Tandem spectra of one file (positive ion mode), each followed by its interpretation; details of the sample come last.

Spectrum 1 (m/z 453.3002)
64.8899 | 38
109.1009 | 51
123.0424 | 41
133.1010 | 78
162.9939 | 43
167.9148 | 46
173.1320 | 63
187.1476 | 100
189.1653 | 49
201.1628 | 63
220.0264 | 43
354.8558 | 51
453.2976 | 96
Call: Ion formula probably C29H41O4+. This scan alone may not settle the call. Confidence 0.82. It comes off at 5.5 min.
Assigned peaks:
  109.1009 C8H13+
  133.1010 C10H13+
  173.1320 C13H17+
  187.1476 C14H19+
  201.1628 C15H21+
  453.2976 C29H41O4+ (precursor)

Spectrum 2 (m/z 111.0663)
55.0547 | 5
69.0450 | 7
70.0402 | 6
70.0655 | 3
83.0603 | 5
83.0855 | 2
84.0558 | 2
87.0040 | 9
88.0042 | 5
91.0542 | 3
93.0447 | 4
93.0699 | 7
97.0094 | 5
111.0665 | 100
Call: Ion formula C4H7N4+; adduct and structure open. It comes off at 8.9 min.

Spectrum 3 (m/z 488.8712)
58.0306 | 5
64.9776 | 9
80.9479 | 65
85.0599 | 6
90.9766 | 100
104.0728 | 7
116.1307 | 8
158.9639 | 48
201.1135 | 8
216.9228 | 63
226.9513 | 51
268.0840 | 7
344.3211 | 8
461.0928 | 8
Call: Reads as inorganic or metal-containing ion. Confidence 0.80. It comes off at 11.8 min.

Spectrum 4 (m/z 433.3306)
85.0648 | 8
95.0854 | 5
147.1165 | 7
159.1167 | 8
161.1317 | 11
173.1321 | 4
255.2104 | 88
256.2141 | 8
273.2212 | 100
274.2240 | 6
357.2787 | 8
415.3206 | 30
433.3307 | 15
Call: Tentatively Barbourgenin, CC1C2C(CC3C4CCC5CC(O)CCC5(C)C4CCC32C)OC12CCC(CO)CO2 or a related isomer (C27H44O4, [M+H]+). Confidence 0.50. It comes off at 6.8 min.
Assigned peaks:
  85.0648 C5H9O+
  95.0854 C7H11+
  147.1165 C11H15+
  159.1167 C12H15+
  161.1317 C12H17+
  173.1321 C13H17+
  255.2104 C19H27+ loss of C8H18O4
  273.2212 C19H29O+ loss of C8H16O3
  357.2787 C24H37O2+ loss of C3H8O2
  415.3206 C27H43O3+ loss of H2O
  433.3307 C27H45O4+ (precursor)

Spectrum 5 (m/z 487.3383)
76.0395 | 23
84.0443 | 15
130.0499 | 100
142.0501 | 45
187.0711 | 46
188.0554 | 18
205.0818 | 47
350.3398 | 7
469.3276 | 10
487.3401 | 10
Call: C25H47N2O7+; most likely C25H46N2O7 as [M+H]+. No structure assigned. Likely class: Carboxylic acids and derivatives. Confidence 0.81. It comes off at 5.7 min.
Assigned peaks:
  76.0395 C2H6NO2+
  84.0443 C4H6NO+
  130.0499 C5H8NO3+
  142.0501 C6H8NO3+
  187.0711 C7H11N2O4+
  188.0554 C7H10NO5+
  205.0818 C7H13N2O5+
  469.3276 C25H45N2O6+ loss of H2O
  487.3401 C25H47N2O7+ (precursor)
Possible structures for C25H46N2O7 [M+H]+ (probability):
  CCCCCCC(O)CCCCCCCCCCC(=O)NC(CCC(=O)NCC(=O)O)C(=O)O (in silico): 17%
  other: 83%

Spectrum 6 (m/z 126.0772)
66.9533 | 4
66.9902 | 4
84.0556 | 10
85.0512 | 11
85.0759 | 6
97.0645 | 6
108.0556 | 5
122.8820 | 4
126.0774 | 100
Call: Ion formula C4H8N5+; adduct and structure open. It comes off at 9.9 min.

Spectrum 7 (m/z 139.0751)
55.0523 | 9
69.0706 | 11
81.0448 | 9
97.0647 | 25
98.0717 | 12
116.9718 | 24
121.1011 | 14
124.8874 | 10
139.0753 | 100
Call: C8H11O2+; most likely C8H10O2 as [M+H]+. No structure assigned. It comes off at 11.6 min.

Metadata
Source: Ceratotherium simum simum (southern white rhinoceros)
MS platform: Q Exactive
Study design: Fecal extracts from rhinoceroses were profiled by untargeted LC-MS/MS. Samples come from two sites (a US zoo and a population) and span several collection dates, with blanks, QC and standards included.
Sex: female
Extract: methanol-water (1:1)
Latitude and longitude as deposited: 32.88 N, 117.23 W
Setting: zoo
Health: healthy
Material: feces
Method: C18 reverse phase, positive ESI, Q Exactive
Title: SD Zoo - Rhino fecal samples 2019
